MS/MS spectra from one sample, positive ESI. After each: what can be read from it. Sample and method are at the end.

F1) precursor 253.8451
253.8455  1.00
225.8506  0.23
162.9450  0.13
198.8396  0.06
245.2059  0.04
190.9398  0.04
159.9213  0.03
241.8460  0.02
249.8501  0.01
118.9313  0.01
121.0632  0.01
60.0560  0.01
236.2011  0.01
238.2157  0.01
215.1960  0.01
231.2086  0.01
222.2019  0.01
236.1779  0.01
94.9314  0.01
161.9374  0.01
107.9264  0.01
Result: Likely inorganic or metal-containing ion. Estimated probability 0.80. RT 3.2 min.

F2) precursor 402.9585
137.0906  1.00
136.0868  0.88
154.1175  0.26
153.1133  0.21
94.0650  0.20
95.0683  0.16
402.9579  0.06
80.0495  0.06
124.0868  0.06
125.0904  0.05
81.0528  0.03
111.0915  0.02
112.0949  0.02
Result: Small ions: 153.1133 C7H13N4+, 136.0868 C7H10N3+, 124.0868 C6H10N3+, 94.0650 C6H8N+, 80.0495 C5H6N+. RT 3.3 min.

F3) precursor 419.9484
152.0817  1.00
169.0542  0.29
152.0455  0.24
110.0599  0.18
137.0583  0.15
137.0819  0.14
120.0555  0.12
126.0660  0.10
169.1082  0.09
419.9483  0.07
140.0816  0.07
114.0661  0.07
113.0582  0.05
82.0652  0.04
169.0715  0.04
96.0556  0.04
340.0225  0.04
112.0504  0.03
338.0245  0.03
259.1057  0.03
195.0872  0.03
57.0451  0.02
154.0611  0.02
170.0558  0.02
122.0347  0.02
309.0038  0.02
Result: Small ions: 169.1082 C7H13N4O+, 152.0817 C7H10N3O+, 152.0455 C6H6N3O2+, 140.0816 C6H10N3O+, 137.0819 C6H9N4+, 126.0660 C5H8N3O+, 120.0555 C6H6N3+, 114.0661 C4H8N3O+, 110.0599 C6H8NO+. RT 3.3 min.

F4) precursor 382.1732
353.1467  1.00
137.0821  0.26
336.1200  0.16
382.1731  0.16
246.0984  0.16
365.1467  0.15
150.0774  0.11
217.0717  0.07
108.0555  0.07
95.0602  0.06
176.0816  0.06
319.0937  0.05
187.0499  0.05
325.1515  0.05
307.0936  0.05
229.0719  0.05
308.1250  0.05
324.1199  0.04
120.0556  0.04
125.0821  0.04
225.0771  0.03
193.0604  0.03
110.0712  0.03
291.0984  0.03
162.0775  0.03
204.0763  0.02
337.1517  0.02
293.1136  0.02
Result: Ion formula probably C17H20N9O2+. This ion alone may not settle the call. Estimated probability 0.77. RT 3.2 min.
Assigned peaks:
95.0602 = C5H7N2+
108.0555 = C5H6N3+
137.0821 = C6H9N4+
150.0774 = C6H8N5+
176.0816 = C9H10N3O+
187.0499 = C10H7N2O2+
217.0717 = C10H9N4O2+
229.0719 = C11H9N4O2+
246.0984 = C11H12N5O2+
307.0936 = C15H11N6O2+ (loss of C2H9N3)
308.1250 = C15H14N7O+ (loss of C2H6N2O)
324.1199 = C15H14N7O2+ (loss of C2H6N2)
325.1515 = C15H17N8O+ (loss of C2H3NO)
336.1200 = C16H14N7O2+ (loss of CH6N2)
353.1467 = C16H17N8O2+ (loss of CH3N)
365.1467 = C17H17N8O2+ (loss of NH3)
382.1731 = precursor

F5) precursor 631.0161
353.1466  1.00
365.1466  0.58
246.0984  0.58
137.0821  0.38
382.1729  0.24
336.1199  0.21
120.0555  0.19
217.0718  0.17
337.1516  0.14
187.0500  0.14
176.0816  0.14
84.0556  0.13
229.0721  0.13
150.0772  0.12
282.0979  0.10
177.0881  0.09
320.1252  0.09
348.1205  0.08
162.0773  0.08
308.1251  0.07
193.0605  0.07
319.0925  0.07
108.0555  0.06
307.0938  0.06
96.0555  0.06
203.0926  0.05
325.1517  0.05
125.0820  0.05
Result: Small ions: 162.0773 C7H8N5+, 150.0772 C6H8N5+, 137.0821 C6H9N4+, 125.0820 C5H9N4+, 120.0555 C6H6N3+, 108.0555 C5H6N3+, 96.0555 C4H6N3+, 84.0556 C3H6N3+. RT 3.2 min.

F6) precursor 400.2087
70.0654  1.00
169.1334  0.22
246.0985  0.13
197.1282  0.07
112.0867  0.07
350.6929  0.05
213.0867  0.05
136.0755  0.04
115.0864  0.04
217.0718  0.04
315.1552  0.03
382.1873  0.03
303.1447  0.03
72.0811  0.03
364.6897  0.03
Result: Small ions: 169.1334 C9H17N2O+, 112.0867 C5H10N3+, 70.0654 C4H8N+. Possible markers: 70.0654 (proline immonium). Candidate ion formulas, none certain: C19H34N3O2S2+, score 0.11. RT 3.2 min.

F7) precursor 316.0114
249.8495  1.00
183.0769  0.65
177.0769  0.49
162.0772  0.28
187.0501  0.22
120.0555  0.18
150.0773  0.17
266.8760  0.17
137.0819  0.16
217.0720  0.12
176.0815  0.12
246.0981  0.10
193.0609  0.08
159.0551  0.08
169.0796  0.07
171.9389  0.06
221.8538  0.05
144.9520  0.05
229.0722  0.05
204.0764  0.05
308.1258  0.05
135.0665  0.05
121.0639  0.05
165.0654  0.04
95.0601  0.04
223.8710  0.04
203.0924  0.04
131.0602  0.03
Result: Unassigned. RT 3.3 min.

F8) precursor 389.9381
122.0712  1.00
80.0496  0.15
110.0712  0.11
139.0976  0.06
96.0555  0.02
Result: Small ions: 139.0976 C6H11N4+, 122.0712 C6H8N3+, 110.0712 C5H8N3+, 80.0496 C5H6N+. RT 3.2 min.

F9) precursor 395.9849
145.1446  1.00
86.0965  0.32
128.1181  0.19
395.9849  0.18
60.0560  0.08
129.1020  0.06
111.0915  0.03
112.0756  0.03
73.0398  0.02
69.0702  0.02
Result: Small ions: 145.1446 C6H17N4+, 129.1020 C6H13N2O+, 128.1181 C6H14N3+, 86.0965 C5H12N+. Possible markers: 86.0965 (leucine or isoleucine immonium). RT 3.3 min.

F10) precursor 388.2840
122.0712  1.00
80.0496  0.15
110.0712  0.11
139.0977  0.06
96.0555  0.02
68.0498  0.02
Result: Small ions: 139.0977 C6H11N4+, 122.0712 C6H8N3+, 110.0712 C5H8N3+, 80.0496 C5H6N+. RT 3.2 min.

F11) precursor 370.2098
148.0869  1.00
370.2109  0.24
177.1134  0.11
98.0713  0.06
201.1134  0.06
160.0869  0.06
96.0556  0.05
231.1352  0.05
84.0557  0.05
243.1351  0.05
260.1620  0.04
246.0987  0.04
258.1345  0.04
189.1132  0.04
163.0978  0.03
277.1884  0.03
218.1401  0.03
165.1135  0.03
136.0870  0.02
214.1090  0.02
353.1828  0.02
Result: C17H24N9O+; most likely C17H23N9O as [M+H]+. No structure assigned. Estimated probability 0.81. RT 3.2 min.
Assigned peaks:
84.0557 = C3H6N3+
96.0556 = C4H6N3+
98.0713 = C4H8N3+
148.0869 = C8H10N3+
160.0869 = C9H10N3+
201.1134 = C11H13N4+
231.1352 = C11H15N6+
243.1351 = C12H15N6+
260.1620 = C12H18N7+
370.2109 = precursor

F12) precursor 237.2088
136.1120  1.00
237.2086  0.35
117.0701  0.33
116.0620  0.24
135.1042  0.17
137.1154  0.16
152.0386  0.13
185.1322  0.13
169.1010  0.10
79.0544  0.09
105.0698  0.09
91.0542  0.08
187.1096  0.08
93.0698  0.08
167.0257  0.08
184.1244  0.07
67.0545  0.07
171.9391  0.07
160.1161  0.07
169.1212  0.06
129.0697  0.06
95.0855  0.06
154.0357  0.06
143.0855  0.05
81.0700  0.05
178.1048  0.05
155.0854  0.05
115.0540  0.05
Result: Small ions: 136.1120 C9H14N+. RT 3.2 min.

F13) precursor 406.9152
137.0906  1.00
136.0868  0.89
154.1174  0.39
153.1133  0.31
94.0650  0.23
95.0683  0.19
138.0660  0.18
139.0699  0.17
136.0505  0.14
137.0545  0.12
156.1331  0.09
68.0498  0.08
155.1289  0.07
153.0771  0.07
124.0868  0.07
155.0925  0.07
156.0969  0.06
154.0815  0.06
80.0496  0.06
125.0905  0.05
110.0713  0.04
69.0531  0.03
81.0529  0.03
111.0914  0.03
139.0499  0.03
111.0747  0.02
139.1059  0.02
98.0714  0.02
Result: Small ions: 155.1289 C7H15N4+, 155.0925 C6H11N4O+, 153.1133 C7H13N4+, 153.0771 C6H9N4O+, 138.0660 C6H8N3O+, 136.0868 C7H10N3+, 124.0868 C6H10N3+, 94.0650 C6H8N+, 80.0496 C5H6N+, 68.0498 C4H6N+. RT 3.2 min.

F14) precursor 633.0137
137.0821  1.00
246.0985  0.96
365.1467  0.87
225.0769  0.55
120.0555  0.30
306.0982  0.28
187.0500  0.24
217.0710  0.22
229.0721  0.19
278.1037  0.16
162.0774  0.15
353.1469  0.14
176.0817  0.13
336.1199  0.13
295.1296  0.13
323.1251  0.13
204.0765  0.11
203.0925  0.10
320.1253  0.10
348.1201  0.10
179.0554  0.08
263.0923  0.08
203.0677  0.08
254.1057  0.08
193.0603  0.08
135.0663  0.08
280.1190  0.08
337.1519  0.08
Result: Small ions: 162.0774 C7H8N5+, 137.0821 C6H9N4+, 135.0663 C6H7N4+, 120.0555 C6H6N3+. RT 3.2 min.

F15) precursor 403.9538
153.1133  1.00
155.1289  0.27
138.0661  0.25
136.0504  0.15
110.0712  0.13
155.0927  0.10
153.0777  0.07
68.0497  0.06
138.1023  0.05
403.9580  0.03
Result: Small ions: 155.1289 C7H15N4+, 155.0927 C6H11N4O+, 153.1133 C7H13N4+, 138.1023 C7H12N3+, 138.0661 C6H8N3O+, 110.0712 C5H8N3+, 68.0497 C4H6N+. RT 3.2 min.

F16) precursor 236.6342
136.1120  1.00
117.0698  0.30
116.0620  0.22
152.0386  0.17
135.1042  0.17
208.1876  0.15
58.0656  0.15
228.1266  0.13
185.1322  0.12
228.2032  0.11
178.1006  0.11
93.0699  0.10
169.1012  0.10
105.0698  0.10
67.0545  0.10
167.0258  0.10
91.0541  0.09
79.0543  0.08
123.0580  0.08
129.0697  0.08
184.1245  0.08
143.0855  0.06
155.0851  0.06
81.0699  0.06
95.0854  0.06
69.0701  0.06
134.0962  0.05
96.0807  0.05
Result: No annotation. RT 3.3 min.

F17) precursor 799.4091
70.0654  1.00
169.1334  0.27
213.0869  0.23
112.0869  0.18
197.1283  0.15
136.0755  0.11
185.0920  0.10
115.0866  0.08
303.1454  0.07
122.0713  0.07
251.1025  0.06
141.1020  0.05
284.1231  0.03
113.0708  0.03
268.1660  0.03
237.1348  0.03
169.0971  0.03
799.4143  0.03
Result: Small ions: 169.1334 C9H17N2O+, 136.0755 C8H10NO+, 122.0713 C6H8N3+, 115.0866 C5H11N2O+, 112.0869 C5H10N3+, 70.0654 C4H8N+. Possible markers: 70.0654 (proline immonium). RT 3.2 min.

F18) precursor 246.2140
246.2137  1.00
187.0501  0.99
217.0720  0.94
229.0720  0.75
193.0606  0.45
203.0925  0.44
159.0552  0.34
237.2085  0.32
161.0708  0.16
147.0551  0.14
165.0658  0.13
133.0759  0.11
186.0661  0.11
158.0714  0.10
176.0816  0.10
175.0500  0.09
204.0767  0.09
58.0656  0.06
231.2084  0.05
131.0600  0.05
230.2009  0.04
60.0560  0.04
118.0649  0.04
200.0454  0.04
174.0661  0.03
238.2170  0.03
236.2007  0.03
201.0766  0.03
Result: Unknown. RT 3.2 min.

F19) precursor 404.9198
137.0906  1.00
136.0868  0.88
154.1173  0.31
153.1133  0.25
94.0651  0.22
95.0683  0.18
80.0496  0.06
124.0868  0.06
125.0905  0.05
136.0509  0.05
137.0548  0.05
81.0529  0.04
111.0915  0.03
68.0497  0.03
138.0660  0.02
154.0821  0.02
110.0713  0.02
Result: Small ions: 153.1133 C7H13N4+, 136.0868 C7H10N3+, 124.0868 C6H10N3+, 94.0651 C6H8N+, 80.0496 C5H6N+. RT 3.2 min.

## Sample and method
Source given for the study: environmental samples
MS platform: Q Exactive
Study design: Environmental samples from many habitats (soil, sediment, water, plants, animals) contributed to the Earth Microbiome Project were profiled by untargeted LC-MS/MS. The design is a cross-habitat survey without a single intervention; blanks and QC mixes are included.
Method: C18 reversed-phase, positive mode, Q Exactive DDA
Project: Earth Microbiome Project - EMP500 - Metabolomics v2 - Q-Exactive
